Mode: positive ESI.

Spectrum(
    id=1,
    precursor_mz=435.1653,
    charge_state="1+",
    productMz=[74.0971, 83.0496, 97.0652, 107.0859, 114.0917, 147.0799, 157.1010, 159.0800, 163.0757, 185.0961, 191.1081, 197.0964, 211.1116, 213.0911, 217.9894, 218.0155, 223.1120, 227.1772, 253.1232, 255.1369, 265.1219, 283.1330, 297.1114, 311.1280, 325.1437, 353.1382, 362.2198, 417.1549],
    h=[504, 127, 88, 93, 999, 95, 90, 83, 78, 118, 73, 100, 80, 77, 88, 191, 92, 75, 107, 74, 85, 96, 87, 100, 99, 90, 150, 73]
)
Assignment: Tentative composition C22H27O9+. A better scan would help confirm this. Some main peaks are unassigned, so the spectrum may be mixed. RT = 4.4 min

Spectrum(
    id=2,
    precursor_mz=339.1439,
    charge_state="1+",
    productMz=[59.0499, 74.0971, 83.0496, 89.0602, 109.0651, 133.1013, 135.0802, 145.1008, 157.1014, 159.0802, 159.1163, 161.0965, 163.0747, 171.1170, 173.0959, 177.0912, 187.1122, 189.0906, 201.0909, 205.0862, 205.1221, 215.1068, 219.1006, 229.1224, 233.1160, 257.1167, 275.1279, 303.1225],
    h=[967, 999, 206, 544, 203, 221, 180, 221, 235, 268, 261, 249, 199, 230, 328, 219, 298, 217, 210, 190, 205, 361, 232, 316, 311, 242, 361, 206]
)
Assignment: C17H23O7+; most likely C17H22O7 as [M+H]+. No structure assigned. Estimated probability 0.94. RT = 4.3 min.
Peak assignments: m/z 59.0499 C3H7O+; m/z 83.0496 C5H7O+; m/z 89.0602 C4H9O2+; m/z 109.0651 C7H9O+; m/z 133.1013 C10H13+; m/z 135.0802 C9H11O+; m/z 145.1008 C11H13+; m/z 157.1014 C12H13+; m/z 159.0802 C11H11O+; m/z 161.0965 C11H13O+; m/z 171.1170 C13H15+; m/z 173.0959 C12H13O+; m/z 177.0912 C11H13O2+; m/z 187.1122 C13H15O+; m/z 201.0909 C13H13O2+; m/z 205.0862 C12H13O3+; m/z 205.1221 C13H17O2+; m/z 215.1068 C14H15O2+; m/z 229.1224 C15H17O2+; m/z 275.1279 C16H19O4+

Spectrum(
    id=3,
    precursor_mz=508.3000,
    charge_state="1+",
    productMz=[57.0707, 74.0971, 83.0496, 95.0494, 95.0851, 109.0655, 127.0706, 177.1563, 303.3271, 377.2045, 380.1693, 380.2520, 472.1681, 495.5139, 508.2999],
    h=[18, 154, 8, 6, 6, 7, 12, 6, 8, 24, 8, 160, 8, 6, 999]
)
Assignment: C24H43N3NaO7+; most likely C24H43N3O7 as [M+Na]+. No structure assigned. This ion alone may not settle the call. Estimated probability 0.82. RT = 4.4 min.
Peak assignments: m/z 57.0707 C4H9+; m/z 74.0971 C4H12N+; m/z 83.0496 C5H7O+; m/z 109.0655 C7H9O+; m/z 380.1693 C17H27NNaO7+; m/z 508.2999 C24H43N3NaO7+ (precursor)

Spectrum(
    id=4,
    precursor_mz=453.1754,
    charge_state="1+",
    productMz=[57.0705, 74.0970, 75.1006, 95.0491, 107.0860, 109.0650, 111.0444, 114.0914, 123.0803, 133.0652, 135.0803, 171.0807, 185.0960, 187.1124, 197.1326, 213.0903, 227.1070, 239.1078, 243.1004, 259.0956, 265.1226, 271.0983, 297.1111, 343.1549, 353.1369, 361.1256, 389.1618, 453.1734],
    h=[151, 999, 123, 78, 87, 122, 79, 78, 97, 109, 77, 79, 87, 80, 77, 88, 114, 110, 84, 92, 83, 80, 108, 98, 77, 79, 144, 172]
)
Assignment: Tentative composition C22H29O10+. A better scan would help confirm this. Some main peaks are unassigned, so the spectrum may be mixed. RT = 4.5 min

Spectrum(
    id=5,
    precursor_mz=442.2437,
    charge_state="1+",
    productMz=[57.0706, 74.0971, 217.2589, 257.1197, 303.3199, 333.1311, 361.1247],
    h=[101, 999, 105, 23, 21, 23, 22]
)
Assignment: Tentative formulas, best first: C22H36NO8+, score 0.50. By mass alone: 74.0971 C4H12N+. RT = 4.5 min

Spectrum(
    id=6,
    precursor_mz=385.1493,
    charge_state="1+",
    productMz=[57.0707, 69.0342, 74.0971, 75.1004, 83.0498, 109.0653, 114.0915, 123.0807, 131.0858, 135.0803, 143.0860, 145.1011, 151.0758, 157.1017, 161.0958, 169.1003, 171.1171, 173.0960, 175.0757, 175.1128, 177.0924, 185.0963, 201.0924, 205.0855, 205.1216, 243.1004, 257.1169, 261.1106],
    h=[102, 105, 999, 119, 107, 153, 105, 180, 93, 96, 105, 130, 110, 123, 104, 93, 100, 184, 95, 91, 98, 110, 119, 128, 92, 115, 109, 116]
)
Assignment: C18H25O9+; most likely C18H24O9 as [M+H]+. No structure assigned. Estimated probability 0.88. RT = 4.3 min.
Peak assignments: m/z 57.0707 C4H9+; m/z 69.0342 C4H5O+; m/z 83.0498 C5H7O+; m/z 109.0653 C7H9O+; m/z 123.0807 C8H11O+; m/z 131.0858 C10H11+; m/z 135.0803 C9H11O+; m/z 143.0860 C11H11+; m/z 145.1011 C11H13+; m/z 151.0758 C9H11O2+; m/z 157.1017 C12H13+; m/z 161.0958 C11H13O+; m/z 171.1171 C13H15+; m/z 173.0960 C12H13O+; m/z 175.0757 C11H11O2+; m/z 175.1128 C12H15O+; m/z 177.0924 C11H13O2+; m/z 185.0963 C13H13O+; m/z 201.0924 C13H13O2+

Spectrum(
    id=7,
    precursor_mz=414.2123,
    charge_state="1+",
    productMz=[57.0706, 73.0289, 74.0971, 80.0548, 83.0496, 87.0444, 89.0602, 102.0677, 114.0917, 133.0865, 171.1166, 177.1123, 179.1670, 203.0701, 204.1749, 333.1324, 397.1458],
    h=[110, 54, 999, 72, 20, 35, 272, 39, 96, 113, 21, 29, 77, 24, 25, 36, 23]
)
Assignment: Tentative composition C20H32NO8+. Estimated probability 0.74. RT = 4.5 min.
Peak assignments: m/z 57.0706 C4H9+; m/z 73.0289 C3H5O2+; m/z 89.0602 C4H9O2+; m/z 133.0865 C6H13O3+

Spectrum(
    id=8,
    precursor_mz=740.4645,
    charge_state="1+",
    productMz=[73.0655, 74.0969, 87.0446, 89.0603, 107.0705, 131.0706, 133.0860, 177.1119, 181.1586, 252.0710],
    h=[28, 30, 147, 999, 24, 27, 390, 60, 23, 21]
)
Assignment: Likely HO-PEG16-OH, OCCOCCOCCOCCOCCOCCOCCOCCOCCOCCOCCOCCOCCOCCOCCOCCO (C32H66O17, [M+NH4]+). Estimated probability 0.84. RT = 4.3 min.
Possible structures for C32H66O17 [M+NH4]+ (probability): HO-PEG16-OH, OCCOCCOCCOCCOCCOCCOCCOCCOCCOCCOCCOCCOCCOCCOCCOCCO, p=0.84; none of these, p=0.16
Peak assignments: m/z 87.0446 C4H7O2+; m/z 89.0603 C4H9O2+ (piece *CCOCCO); m/z 133.0860 C6H13O3+ (piece *CCOCCOCCO); m/z 177.1119 C8H17O4+ (piece *CCOCCOCCOCCO)

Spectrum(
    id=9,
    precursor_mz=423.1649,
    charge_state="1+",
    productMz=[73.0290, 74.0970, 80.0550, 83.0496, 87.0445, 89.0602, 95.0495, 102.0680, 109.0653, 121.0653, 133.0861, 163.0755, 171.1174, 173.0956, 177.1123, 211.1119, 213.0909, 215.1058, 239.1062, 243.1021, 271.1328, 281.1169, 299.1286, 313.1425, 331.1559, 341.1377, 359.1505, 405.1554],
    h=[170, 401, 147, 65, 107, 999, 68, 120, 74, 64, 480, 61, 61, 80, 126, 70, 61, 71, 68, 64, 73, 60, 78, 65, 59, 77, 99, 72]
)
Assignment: Tentative composition C21H27O9+. Estimated probability 0.65. RT = 4.5 min.
Peak assignments: m/z 73.0290 C3H5O2+; m/z 83.0496 C5H7O+; m/z 87.0445 C4H7O2+; m/z 89.0602 C4H9O2+; m/z 95.0495 C6H7O+; m/z 109.0653 C7H9O+; m/z 121.0653 C8H9O+; m/z 133.0861 C6H13O3+; m/z 163.0755 C10H11O2+; m/z 171.1174 C13H15+; m/z 177.1123 C8H17O4+; m/z 211.1119 C15H15O+; m/z 213.0909 C14H13O2+; m/z 243.1021 C15H15O3+; m/z 271.1328 C17H19O3+; m/z 299.1286 C18H19O4+; m/z 331.1559 C19H23O5+; m/z 359.1505 C20H23O6+; m/z 405.1554 C21H25O8+

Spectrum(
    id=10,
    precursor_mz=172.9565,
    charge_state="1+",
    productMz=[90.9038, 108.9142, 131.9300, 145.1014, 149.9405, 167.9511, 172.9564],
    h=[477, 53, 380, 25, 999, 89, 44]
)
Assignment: Likely inorganic or metal-containing ion. Estimated probability 0.80. RT = 4.4 min

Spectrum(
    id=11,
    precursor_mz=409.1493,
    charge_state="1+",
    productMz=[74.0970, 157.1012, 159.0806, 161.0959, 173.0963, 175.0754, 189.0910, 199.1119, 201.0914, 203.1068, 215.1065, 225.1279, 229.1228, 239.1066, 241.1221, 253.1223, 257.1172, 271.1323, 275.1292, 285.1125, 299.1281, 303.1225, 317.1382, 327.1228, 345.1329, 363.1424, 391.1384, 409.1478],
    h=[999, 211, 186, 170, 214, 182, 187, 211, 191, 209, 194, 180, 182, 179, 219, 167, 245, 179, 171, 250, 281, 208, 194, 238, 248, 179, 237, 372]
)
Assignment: C20H25O9+; most likely C20H24O9 as [M+H]+. No structure assigned. Estimated probability 0.95. RT = 4.5 min.
Possible structures for C20H24O9 [M+H]+ (probability): Eurycomanone, C=C1C(O)C2(O)OCC34C(CC5C(C)=CC(=O)C(O)C5(C)C23)OC(=O)C(O)C14O, p=0.20; CC1=CC(=O)C(O)C2(C)C1CC1OC(=O)C(O)C3(O)C(C)C4(O)C(=O)OCC13C42, p=0.11; CC1C(=O)OC2C(O)C34C5CC(C(C)(C)C)C36CC(=O)OC6OC4(C(=O)O5)C12O, p=0.07; CC1C(=O)OC2CC34C5OC(=O)C3(OC3OC(=O)C(O)C34C(C(C)(C)C)C5O)C21, p=0.04; none of these, p=0.58
Peak assignments: m/z 157.1012 C12H13+; m/z 159.0806 C11H11O+; m/z 161.0959 C11H13O+; m/z 173.0963 C12H13O+; m/z 175.0754 C11H11O2+; m/z 189.0910 C12H13O2+; m/z 199.1119 C14H15O+; m/z 201.0914 C13H13O2+; m/z 203.1068 C13H15O2+; m/z 215.1065 C14H15O2+; m/z 225.1279 C16H17O+; m/z 229.1228 C15H17O2+; m/z 239.1066 C16H15O2+; m/z 241.1221 C16H17O2+; m/z 253.1223 C17H17O2+; m/z 257.1172 C16H17O3+; m/z 275.1292 C16H19O4+; m/z 285.1125 C17H17O4+; m/z 299.1281 C18H19O4+; m/z 409.1478 C20H25O9+ (precursor)

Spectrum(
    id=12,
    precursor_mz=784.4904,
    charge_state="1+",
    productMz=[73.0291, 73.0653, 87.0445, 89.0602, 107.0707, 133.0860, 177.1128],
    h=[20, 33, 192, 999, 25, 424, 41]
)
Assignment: Likely HO-PEG17-OH, OCCOCCOCCOCCOCCOCCOCCOCCOCCOCCOCCOCCOCCOCCOCCOCCOCCO (C34H70O18, [M+NH4]+). Estimated probability 0.87. RT = 4.4 min.
Possible structures for C34H70O18 [M+NH4]+ (probability): HO-PEG17-OH, OCCOCCOCCOCCOCCOCCOCCOCCOCCOCCOCCOCCOCCOCCOCCOCCOCCO, p=0.87; none of these, p=0.13
Peak assignments: m/z 87.0445 C4H7O2+; m/z 89.0602 C4H9O2+ (piece *CCOCCO); m/z 133.0860 C6H13O3+ (piece *CCOCCOCCO); m/z 177.1128 C8H17O4+ (piece *CCOCCOCCOCCO)

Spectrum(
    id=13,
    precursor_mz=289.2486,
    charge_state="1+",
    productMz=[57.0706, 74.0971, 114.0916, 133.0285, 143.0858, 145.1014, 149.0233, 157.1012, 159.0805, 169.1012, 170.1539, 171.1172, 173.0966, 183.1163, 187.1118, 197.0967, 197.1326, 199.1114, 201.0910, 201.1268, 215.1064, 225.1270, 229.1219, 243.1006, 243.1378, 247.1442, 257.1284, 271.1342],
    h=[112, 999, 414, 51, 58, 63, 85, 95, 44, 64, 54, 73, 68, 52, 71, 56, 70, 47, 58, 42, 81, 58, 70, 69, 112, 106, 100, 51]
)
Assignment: Tentative formulas, best first: C15H33N2O3+, score 0.35. By mass alone: 114.0916 C6H12NO+, 74.0971 C4H12N+. RT = 4.4 min

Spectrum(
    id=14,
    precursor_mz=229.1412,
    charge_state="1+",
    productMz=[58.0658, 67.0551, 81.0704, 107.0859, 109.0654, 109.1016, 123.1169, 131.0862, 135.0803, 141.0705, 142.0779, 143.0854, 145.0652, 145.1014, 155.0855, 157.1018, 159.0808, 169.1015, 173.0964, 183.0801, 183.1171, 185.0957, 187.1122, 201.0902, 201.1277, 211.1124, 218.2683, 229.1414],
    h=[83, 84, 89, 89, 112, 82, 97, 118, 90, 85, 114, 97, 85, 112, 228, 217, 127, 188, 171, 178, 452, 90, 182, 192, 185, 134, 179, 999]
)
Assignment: Ion formula C10H22NaO4+; adduct and structure open. This ion alone may not settle the call. Some main peaks are unassigned, so the spectrum may be mixed. RT = 4.4 min

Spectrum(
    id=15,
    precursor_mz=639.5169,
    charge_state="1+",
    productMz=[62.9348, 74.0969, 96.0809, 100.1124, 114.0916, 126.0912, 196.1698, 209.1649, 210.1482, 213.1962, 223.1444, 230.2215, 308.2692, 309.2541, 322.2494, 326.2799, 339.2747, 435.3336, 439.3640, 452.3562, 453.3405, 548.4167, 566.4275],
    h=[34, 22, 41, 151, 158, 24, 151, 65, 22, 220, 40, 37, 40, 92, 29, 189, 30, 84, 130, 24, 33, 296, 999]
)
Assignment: By mass alone: 114.0916 C6H12NO+, 100.1124 C6H14N+. RT = 4.5 min

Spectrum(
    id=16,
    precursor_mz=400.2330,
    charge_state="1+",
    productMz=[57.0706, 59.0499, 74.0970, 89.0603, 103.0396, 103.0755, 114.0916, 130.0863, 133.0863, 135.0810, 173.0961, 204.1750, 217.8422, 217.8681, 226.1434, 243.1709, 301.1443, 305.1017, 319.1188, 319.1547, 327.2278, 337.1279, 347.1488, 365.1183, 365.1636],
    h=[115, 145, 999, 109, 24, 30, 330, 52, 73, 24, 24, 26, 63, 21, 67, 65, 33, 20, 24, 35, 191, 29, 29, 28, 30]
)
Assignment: Tentative composition C20H34NO7+. A better scan would help confirm this. Estimated probability 0.78. RT = 4.5 min.
Peak assignments: m/z 57.0706 C4H9+; m/z 59.0499 C3H7O+; m/z 89.0603 C4H9O2+; m/z 133.0863 C6H13O3+

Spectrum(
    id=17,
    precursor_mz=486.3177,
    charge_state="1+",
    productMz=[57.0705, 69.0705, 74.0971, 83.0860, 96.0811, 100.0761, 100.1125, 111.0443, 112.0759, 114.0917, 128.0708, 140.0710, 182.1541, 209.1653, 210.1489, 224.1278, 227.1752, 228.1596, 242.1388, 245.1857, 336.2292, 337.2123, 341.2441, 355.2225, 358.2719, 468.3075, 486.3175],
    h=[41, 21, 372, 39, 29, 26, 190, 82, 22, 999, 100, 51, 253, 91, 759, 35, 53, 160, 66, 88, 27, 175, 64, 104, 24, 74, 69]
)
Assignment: Tentatively O=C(O)CCCCCNC(=O)CCCCCNC(=O)CCCCCNC(=O)CCCCC(=O)O or a related isomer (C24H43N3O7, [M+H]+). Likely class: Carboxylic acids and derivatives. Estimated probability 0.51. RT = 4.4 min.
Possible structures for C24H43N3O7 [M+H]+ (probability): O=C(O)CCCCCNC(=O)CCCCCNC(=O)CCCCCNC(=O)CCCCC(=O)O, p=0.18; none of these, p=0.82
Peak assignments: m/z 57.0705 C4H9+; m/z 74.0971 C4H12N+; m/z 100.1125 C6H14N+; m/z 111.0443 C6H7O2+; m/z 114.0917 C6H12NO+; m/z 128.0708 C6H10NO2+; m/z 140.0710 C7H10NO2+; m/z 182.1541 C11H20NO+; m/z 209.1653 C12H21N2O+; m/z 210.1489 C12H20NO2+; m/z 227.1752 C12H23N2O2+; m/z 228.1596 C12H22NO3+; m/z 242.1388 C12H20NO4+; m/z 337.2123 C18H29N2O4+; m/z 341.2441 C18H33N2O4+; m/z 468.3075 C24H42N3O6+; m/z 486.3175 C24H44N3O7+ (precursor)

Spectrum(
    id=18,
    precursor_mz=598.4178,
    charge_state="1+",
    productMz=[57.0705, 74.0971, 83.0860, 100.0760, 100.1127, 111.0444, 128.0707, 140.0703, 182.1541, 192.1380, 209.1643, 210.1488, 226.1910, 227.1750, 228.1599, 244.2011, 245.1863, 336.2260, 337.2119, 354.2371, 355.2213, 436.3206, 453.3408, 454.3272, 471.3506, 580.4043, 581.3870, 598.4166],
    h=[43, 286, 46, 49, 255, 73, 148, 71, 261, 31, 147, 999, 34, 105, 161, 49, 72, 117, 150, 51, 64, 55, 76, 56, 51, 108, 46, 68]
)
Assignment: C30H56N5O7+; most likely C30H55N5O7 as [M+H]+. No structure assigned. Estimated probability 0.88. RT = 4.4 min.
Peak assignments: m/z 57.0705 C4H9+; m/z 74.0971 C4H12N+; m/z 83.0860 C6H11+; m/z 100.0760 C5H10NO+; m/z 100.1127 C6H14N+; m/z 111.0444 C6H7O2+; m/z 128.0707 C6H10NO2+; m/z 140.0703 C7H10NO2+; m/z 182.1541 C11H20NO+; m/z 209.1643 C10H19N5+•; m/z 210.1488 C12H20NO2+; m/z 228.1599 C12H22NO3+; m/z 245.1863 C12H25N2O3+; m/z 336.2260 C13H30N5O5+; m/z 337.2119 C16H27N5O3+•; m/z 598.4166 C30H56N5O7+ (precursor)

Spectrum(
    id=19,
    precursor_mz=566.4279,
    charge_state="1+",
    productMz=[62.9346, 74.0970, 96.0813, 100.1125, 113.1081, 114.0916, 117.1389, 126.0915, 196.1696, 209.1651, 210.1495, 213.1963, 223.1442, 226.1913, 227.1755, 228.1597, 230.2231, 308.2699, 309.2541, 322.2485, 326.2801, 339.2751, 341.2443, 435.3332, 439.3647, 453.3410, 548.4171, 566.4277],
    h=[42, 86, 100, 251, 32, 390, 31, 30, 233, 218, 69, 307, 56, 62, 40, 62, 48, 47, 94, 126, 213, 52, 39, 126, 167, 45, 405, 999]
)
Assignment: C30H56N5O5+; most likely C30H55N5O5 as [M+H]+. No structure assigned. Estimated probability 0.95. RT = 4.5 min.
Peak assignments: m/z 74.0970 C4H12N+; m/z 96.0813 C6H10N+; m/z 100.1125 C6H14N+; m/z 113.1081 C6H13N2+; m/z 114.0916 C6H12NO+; m/z 117.1389 C6H17N2+; m/z 126.0915 C7H12NO+; m/z 196.1696 C12H22NO+; m/z 209.1651 C12H21N2O+; m/z 210.1495 C12H20NO2+; m/z 213.1963 C12H25N2O+; m/z 223.1442 C12H19N2O2+; m/z 226.1913 C12H24N3O+; m/z 227.1755 C12H23N2O2+; m/z 228.1597 C12H22NO3+; m/z 230.2231 C12H28N3O+; m/z 308.2699 C18H34N3O+; m/z 309.2541 C18H33N2O2+; m/z 341.2443 C18H33N2O4+; m/z 435.3332 C24H43N4O3+; m/z 439.3647 C24H47N4O3+; m/z 566.4277 C30H56N5O5+ (precursor)

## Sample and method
Source given for the study: environmental samples
MS platform: Q Exactive
Setting: shipboard incubation experiment
Method: LC-MS/MS positive mode, Q Exactive
Material: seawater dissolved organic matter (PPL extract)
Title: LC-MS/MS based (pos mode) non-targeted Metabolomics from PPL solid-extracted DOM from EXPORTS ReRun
